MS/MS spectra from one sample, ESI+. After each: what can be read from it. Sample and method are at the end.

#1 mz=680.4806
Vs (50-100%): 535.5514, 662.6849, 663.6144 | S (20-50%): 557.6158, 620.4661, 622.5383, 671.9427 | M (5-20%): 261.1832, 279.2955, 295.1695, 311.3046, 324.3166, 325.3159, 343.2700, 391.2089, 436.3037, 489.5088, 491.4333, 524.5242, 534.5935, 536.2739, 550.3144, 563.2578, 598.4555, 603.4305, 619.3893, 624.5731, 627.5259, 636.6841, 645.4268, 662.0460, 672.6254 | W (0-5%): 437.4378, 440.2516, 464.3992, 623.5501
Ion formula probably C42H67NO4P+. Another ion of the same compound would help confirm this. Observed at 1274 s.

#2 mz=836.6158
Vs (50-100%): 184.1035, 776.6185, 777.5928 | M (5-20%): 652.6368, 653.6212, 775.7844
Ion formula probably C48H87NO8P+. This scan alone may not settle the call. Some main peaks are unassigned, so the spectrum may be mixed. Observed at 1288 s.

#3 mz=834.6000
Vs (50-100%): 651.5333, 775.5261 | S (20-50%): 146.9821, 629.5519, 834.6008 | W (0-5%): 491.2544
Losses from the precursor: C3H9N to 775.5261. Peaks explained: 775.5261 C43H77NaO8P+, 146.9821 C2H5NaO4P+. Ion formula probably C46H86NNaO8P+. Estimated probability 0.59. Observed at 1289 s.

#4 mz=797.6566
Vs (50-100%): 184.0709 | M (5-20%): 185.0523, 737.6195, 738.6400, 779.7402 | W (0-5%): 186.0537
Ion formula probably C46H90N2O6P+. This scan alone may not settle the call. Some main peaks are unassigned, so the spectrum may be mixed. Observed at 1291 s.

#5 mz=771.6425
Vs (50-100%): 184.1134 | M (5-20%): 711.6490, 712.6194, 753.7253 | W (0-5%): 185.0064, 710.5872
Tentatively the lipid SM 39:2;O2 (C44H87N2O6P, [M+H]+). This scan alone may not settle the call. Estimated probability 0.62. Observed at 1293 s.

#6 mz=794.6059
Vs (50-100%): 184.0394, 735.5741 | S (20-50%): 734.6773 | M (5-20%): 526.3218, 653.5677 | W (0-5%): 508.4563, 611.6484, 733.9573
Ion formula probably C46H85NO7P+. Observed at 1297 s.

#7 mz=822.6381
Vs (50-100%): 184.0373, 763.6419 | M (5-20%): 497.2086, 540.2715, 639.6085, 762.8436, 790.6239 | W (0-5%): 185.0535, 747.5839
Tentatively the lipid PC O-40:5 (C48H88NO7P, [M+H]+). This scan alone may not settle the call. Estimated probability 0.52. Observed at 1299 s.

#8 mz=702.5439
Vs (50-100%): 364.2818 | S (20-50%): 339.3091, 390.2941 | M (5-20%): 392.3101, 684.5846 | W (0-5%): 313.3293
Ion formula probably C39H77NO7P+. This scan alone may not settle the call. Observed at 1308 s.

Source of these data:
Acquired on: LTQ Velos ETD
Run type: pooled QC
Method: LC-MS/MS lipidomics positive mode
Project: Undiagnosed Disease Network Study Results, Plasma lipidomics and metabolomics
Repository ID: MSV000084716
